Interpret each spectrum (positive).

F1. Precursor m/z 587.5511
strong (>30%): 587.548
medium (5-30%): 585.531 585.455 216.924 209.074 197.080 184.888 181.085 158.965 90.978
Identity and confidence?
Reads as inorganic or metal-containing ion. A better scan would help confirm this. Eluted at 716 s.

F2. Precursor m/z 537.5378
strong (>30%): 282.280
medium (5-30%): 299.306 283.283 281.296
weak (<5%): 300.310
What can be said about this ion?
Tentatively N-[2-(hexadecanoylamino)ethyl]hexadecanamide, CCCCCCCCCCCCCCCC(=O)NCCNC(=O)CCCCCCCCCCCCCCC or a related isomer (C34H68N2O2, [M+H]+). Class: Fatty Acyls. Eluted at 701 s.
Possible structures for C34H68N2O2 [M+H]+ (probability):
- N-[2-(hexadecanoylamino)ethyl]hexadecanamide, CCCCCCCCCCCCCCCC(=O)NCCNC(=O)CCCCCCCCCCCCCCC 68%
- something else 32%
Peak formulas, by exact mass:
- 281.296: C18H37N2+
- 282.280: C18H36NO+
- 299.306: C18H39N2O+

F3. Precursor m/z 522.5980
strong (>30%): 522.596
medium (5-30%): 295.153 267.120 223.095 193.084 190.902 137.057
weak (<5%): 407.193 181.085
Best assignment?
Best ion formula, uncertain: C36H76N+. A better scan would help confirm this. Eluted at 685 s.

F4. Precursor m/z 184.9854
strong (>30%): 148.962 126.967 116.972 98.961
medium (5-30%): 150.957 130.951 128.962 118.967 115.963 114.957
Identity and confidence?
Reads as inorganic or metal-containing ion. Eluted at 734 s.

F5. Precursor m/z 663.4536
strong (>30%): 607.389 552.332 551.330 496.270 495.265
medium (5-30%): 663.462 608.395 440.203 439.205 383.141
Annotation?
Best ion formula, uncertain: C42H64O4P+. This ion alone may not settle the call. Eluted at 688 s.

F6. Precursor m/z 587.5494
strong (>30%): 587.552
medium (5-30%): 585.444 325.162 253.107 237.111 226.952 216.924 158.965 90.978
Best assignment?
Reads as inorganic or metal-containing ion. Eluted at 720 s.

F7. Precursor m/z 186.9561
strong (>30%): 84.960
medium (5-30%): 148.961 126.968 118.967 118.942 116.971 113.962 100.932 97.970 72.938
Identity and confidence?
Reads as inorganic or metal-containing ion. Eluted at 745 s.

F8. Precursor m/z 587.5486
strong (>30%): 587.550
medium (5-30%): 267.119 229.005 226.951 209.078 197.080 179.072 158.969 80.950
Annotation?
Best ion formula, uncertain: C36H72N2NaO2+. This ion alone may not settle the call. Eluted at 687 s.

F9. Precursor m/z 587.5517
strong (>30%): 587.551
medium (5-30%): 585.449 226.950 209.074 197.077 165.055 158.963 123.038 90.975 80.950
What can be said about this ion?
Best ion formula, uncertain: C36H72N2NaO2+. This ion alone may not settle the call. Eluted at 705 s.

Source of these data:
Species: Acinonyx jubatus
Acquired on: maXis
Preparation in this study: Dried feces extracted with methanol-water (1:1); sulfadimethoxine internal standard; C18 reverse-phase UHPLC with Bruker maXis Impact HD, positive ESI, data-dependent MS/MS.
Sample: method: C18 positive ESI maXis; treatment: original diet (Special Beef); health: healthy; material: feces
Study: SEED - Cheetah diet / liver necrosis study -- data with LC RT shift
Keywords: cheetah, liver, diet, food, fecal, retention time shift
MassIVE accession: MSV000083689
